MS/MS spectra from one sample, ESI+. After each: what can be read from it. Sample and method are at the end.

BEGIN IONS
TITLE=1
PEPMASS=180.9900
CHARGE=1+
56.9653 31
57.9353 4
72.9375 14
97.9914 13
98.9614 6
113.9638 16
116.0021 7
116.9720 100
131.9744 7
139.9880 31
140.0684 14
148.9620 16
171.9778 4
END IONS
Likely inorganic or metal-containing ion. Elutes at 6.5 min.

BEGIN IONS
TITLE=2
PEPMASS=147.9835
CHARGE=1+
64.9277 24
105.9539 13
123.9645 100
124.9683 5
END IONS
Likely inorganic or metal-containing ion. Elutes at 6.5 min.

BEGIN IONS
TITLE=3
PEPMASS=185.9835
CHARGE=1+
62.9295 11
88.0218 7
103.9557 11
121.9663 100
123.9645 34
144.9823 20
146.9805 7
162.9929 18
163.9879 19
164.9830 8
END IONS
Likely inorganic or metal-containing ion. Elutes at 6.5 min.

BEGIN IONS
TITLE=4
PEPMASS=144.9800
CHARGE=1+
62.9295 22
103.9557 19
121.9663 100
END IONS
Likely inorganic or metal-containing ion. A better scan would help confirm this. Elutes at 6.6 min.

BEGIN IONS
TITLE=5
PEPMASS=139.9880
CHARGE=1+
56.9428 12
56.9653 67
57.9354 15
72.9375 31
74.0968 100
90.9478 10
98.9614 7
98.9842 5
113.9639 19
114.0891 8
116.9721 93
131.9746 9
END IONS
Likely inorganic or metal-containing ion. Elutes at 6.6 min.

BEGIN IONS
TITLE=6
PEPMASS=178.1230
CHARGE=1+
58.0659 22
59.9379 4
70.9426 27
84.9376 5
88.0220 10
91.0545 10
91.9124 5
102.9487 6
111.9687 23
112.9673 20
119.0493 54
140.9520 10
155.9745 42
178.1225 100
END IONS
Neutral losses: C3H9N to 119.0493. Fragment formulas: 119.0493 C8H7O+, 58.0659 C3H8N+. The ion is C11H16NO+. Elutes at 6.6 min.

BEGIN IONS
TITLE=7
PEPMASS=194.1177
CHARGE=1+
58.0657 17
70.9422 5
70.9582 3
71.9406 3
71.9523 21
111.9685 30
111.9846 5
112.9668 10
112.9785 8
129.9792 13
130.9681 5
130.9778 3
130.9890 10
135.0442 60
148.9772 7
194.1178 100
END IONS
Neutral losses: C3H9N to 135.0442. C11H16NO2+; most likely C11H16NO2 as [M]+. No structure assigned. Elutes at 6.7 min.

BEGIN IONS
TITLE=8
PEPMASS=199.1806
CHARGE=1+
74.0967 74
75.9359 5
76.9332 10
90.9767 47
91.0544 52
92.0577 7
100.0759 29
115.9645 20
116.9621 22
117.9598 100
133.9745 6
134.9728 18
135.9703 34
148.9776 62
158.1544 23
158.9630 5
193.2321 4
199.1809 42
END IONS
The ion is C11H23N2O+. A better scan would help confirm this. Much of the strong signal is not assigned to this ion. Elutes at 6.7 min.

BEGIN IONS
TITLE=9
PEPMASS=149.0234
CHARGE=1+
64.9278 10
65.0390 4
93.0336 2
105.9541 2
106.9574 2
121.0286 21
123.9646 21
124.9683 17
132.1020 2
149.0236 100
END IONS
Neutral losses: CO to 121.0286. The ion is C8H5O3+. Elutes at 6.7 min.

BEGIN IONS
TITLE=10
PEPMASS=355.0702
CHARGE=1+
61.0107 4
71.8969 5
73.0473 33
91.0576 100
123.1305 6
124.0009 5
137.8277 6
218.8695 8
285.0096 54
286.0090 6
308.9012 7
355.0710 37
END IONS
Likely siloxane background ion. Elutes at 6.8 min.

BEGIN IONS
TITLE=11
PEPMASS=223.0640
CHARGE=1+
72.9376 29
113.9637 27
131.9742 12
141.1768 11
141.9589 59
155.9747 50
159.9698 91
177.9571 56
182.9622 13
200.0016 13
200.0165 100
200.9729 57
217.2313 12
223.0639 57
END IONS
Likely inorganic or metal-containing ion. A better scan would help confirm this. Elutes at 6.8 min.

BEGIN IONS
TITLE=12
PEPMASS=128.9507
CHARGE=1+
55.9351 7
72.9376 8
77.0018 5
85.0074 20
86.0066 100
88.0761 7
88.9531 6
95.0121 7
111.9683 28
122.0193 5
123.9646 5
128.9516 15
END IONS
Likely inorganic or metal-containing ion. A better scan would help confirm this. Elutes at 6.8 min.

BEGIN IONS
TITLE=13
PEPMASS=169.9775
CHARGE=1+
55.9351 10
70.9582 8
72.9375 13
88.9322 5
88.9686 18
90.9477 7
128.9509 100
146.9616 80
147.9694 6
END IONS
Likely inorganic or metal-containing ion. Elutes at 6.8 min.

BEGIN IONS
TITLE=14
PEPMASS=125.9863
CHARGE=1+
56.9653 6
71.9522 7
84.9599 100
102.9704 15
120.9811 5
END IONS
Reads as calcium adduct ion (CaC3H4NO2+). Elutes at 6.9 min.

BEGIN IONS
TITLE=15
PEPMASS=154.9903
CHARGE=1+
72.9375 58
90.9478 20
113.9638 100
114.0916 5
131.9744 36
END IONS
Likely inorganic or metal-containing ion. Elutes at 6.9 min.

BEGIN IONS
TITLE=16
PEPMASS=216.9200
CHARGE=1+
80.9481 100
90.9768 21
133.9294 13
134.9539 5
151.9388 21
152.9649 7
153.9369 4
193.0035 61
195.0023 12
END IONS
Likely inorganic or metal-containing ion. Elutes at 6.9 min.

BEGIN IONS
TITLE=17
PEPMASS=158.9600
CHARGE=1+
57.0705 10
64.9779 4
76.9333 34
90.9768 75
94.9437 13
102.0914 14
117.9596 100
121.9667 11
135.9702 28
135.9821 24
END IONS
Likely inorganic or metal-containing ion. Elutes at 6.9 min.

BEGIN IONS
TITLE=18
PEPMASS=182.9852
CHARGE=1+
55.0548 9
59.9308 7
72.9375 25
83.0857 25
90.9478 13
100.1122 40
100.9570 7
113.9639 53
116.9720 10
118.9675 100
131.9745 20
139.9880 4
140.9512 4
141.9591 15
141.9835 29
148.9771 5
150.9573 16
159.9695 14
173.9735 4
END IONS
Likely inorganic or metal-containing ion. Elutes at 6.9 min.

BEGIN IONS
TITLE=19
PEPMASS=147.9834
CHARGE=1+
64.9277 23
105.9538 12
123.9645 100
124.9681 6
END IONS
Likely inorganic or metal-containing ion. Elutes at 7.0 min.

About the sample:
MS platform: Q Exactive
Sample: run type: blank
Dataset: ONR Primary - Rat - fecal
